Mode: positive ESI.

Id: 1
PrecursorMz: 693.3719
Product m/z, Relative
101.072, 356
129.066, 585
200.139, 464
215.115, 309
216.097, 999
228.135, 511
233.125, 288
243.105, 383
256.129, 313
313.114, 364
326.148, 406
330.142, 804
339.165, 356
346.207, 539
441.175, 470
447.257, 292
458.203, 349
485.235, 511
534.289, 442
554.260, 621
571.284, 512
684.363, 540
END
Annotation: Small ions: 101.072 C4H9N2O+. Formula: undetermined. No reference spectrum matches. RT = 203 s

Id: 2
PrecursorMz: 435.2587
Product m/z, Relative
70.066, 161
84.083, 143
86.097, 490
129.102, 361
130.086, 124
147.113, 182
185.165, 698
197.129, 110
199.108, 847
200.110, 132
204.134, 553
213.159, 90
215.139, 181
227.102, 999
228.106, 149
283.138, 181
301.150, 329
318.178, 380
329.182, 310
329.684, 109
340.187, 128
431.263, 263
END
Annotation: Small ions: 86.097 C5H12N+, 84.083 C5H10N+, 70.066 C4H8N+. Possible markers: 86.097 (leucine or isoleucine immonium), 70.066 (proline immonium). Formula: undetermined. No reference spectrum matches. RT = 205 s

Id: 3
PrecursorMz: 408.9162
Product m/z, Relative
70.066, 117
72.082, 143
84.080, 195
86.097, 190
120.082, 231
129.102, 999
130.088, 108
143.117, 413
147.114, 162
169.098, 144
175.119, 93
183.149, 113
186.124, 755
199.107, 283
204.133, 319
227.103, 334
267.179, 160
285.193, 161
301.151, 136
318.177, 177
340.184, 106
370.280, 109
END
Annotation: Small ions: 86.097 C5H12N+, 84.080 C5H10N+, 72.082 C4H10N+, 70.066 C4H8N+. Possible markers: 86.097 (leucine or isoleucine immonium), 84.080 (lysine or pipecolate immonium). Formula: undetermined. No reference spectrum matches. RT = 210 s

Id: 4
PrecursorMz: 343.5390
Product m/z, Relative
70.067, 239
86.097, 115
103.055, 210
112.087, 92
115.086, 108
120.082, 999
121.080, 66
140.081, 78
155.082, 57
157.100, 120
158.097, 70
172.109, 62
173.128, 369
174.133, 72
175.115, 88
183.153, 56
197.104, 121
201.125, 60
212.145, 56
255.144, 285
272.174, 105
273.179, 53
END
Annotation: Small ions: 115.086 C5H11N2O+, 86.097 C5H12N+, 70.067 C4H8N+. Possible markers: 70.067 (proline immonium). Formula: undetermined. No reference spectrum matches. RT = 214 s

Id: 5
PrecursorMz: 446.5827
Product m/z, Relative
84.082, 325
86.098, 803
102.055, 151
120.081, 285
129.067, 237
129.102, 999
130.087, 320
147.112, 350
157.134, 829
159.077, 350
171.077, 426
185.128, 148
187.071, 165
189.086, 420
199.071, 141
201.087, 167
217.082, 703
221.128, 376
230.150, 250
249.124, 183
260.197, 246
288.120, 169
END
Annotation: Small ions: 147.112 C6H15N2O2+, 102.055 C4H8NO2+, 86.098 C5H12N+, 84.082 C5H10N+. Possible markers: 86.098 (leucine or isoleucine immonium), 84.082 (lysine or pipecolate immonium). Formula: undetermined. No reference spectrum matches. RT = 218 s

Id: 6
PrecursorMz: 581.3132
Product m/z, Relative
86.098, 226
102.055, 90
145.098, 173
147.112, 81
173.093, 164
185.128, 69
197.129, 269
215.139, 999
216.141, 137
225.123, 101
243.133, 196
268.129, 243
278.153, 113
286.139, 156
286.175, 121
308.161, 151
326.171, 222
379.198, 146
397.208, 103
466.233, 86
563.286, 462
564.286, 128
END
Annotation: Losses from the precursor: NH3 to 564.286. Small ions: 147.112 C6H15N2O2+, 102.055 C4H8NO2+, 86.098 C5H12N+. Possible markers: 86.098 (leucine or isoleucine immonium). Ranked ion formulas (unconfirmed): C35H41N4O4+ (score 0.12, explains 100%). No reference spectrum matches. RT = 220 s

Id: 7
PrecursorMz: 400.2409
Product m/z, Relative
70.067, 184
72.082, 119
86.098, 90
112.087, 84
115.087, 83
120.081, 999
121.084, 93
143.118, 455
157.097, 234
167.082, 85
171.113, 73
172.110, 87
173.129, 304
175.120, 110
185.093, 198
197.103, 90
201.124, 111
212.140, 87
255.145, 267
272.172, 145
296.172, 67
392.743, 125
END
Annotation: Small ions: 115.087 C5H11N2O+, 86.098 C5H12N+, 72.082 C4H10N+, 70.067 C4H8N+. Possible markers: 70.067 (proline immonium). Formula: undetermined. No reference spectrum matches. RT = 228 s

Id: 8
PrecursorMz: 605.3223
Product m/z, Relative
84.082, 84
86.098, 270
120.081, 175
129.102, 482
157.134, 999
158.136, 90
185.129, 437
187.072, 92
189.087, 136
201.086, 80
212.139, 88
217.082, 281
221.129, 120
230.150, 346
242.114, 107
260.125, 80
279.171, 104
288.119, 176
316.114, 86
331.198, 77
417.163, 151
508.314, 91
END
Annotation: Small ions: 86.098 C5H12N+, 84.082 C5H10N+. Possible markers: 86.098 (leucine or isoleucine immonium). Formula: undetermined. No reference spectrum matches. RT = 239 s

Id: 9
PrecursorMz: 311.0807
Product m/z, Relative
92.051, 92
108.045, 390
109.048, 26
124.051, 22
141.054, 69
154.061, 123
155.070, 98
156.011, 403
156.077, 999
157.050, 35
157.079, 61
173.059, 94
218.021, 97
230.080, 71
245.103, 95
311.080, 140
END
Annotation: [M+H]+ of C12H14N4O4S, probably Sulfadimethoxine, COc1cc(NS(=O)(=O)c2ccc(N)cc2)nc(OC)n1. Likely class: Benzene and substituted derivatives. Estimated probability 0.78. RT = 262 s.
Assigned peaks: 92.051: C6H6N+ (*c1ccc(N)cc1); 108.045: C6H6NO+; 154.061: C6H8N3O2+ (*Nc1cc(OC)nc(OC)n1); 156.077: C6H10N3O2+ (*Nc1cc(OC)nc(OC)n1); 245.103: C12H13N4O2+ (loss of H2O2S); 311.080: C12H15N4O4S+ (precursor)
Ranked candidates for C12H14N4O4S [M+H]+: Sulfadimethoxine, COc1cc(NS(=O)(=O)c2ccc(N)cc2)nc(OC)n1 0.78; sulphamoprine, COc1cc(OC)nc(NS(=O)(=O)c2ccc(N)cc2)n1 0.09; Sulfadoxine, COc1ncnc(NS(=O)(=O)c2ccc(N)cc2)c1OC 0.05; something else 0.08

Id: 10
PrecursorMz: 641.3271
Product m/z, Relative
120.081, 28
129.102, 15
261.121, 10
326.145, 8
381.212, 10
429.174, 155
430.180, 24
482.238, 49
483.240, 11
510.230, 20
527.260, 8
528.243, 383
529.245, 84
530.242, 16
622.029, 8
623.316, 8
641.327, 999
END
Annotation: Ranked ion formulas (unconfirmed): C38H45N2O7+ (score 0.11, explains 95%). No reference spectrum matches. RT = 284 s

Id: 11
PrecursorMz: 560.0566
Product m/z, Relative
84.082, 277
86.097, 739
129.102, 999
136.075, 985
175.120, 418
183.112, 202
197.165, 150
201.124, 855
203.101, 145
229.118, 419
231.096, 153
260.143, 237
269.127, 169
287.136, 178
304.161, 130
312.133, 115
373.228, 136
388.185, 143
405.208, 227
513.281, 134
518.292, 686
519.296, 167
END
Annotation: Small ions: 86.097 C5H12N+, 84.082 C5H10N+. Possible markers: 86.097 (leucine or isoleucine immonium), 84.082 (lysine or pipecolate immonium). Formula: undetermined. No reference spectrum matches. RT = 306 s

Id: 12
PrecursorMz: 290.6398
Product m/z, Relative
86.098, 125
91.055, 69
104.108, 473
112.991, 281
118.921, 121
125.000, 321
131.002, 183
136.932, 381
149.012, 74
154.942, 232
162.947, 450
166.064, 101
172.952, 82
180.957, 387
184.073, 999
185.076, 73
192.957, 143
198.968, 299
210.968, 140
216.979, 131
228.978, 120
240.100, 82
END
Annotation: Small ions: 86.098 C5H12N+. Formula: undetermined. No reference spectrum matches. RT = 392 s

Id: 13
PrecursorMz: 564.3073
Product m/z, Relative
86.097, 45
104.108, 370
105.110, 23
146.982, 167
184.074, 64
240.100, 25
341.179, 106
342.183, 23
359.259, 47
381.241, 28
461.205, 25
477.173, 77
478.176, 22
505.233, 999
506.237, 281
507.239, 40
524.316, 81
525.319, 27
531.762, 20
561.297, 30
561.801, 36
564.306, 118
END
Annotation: Likely the lipid LPC 20:5 (C28H48NO7P, [M+Na]+). Estimated probability 0.72. RT = 392 s.
Assigned peaks: 86.097: C5H12N+; 104.108: C5H14NO+; 146.982: C2H5NaO4P+; 505.233: C25H39NaO7P+ (loss of C3H9N)

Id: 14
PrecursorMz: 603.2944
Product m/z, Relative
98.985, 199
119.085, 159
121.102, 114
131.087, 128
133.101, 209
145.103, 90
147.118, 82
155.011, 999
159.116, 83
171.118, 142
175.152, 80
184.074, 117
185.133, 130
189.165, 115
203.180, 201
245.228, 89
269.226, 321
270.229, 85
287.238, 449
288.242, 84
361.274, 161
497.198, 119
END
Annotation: Tentative composition C29H48O11P+. Estimated probability 0.69. RT = 395 s.
Assigned peaks: 98.985: H4O4P+; 119.085: C9H11+; 121.102: C9H13+; 131.087: C10H11+; 133.101: C10H13+; 145.103: C11H13+; 147.118: C11H15+; 155.011: C3H8O5P+; 159.116: C12H15+; 171.118: C13H15+; 185.133: C14H17+; 189.165: C14H21+; 203.180: C15H23+; 245.228: C18H29+; 269.226: C20H29+; 287.238: C20H31O+; 361.274: C23H37O3+

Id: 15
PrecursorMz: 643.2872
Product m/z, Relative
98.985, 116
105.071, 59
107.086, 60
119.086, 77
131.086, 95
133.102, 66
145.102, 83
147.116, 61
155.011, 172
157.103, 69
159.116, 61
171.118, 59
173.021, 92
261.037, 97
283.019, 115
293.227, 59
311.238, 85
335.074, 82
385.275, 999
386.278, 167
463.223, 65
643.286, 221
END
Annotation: A weak lead: LPI 20:4, C29H49O12P, [M+Na]+. This scan alone may not settle the call. Estimated probability 0.53. RT = 395 s.
Assigned peaks: 105.071: C8H9+; 107.086: C8H11+; 119.086: C9H11+; 133.102: C10H13+; 157.103: C12H13+; 463.223: C23H37NaO6P+; 643.286: C29H49NaO12P+ (precursor)

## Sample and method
Source given for the study: food metagenome
MS platform: maXis
Preparation in this study: Global FoodOmics ethanol extraction; C18 reversed-phase UHPLC; Bruker maXis Impact QTOF, positive polarity data-dependent LC-MS/MS.
Setting: food
Method: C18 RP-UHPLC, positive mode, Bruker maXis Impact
Food type: Fish_NS_as_to_type_raw
Material: utaka (fish)
Extract: ethanol
Study: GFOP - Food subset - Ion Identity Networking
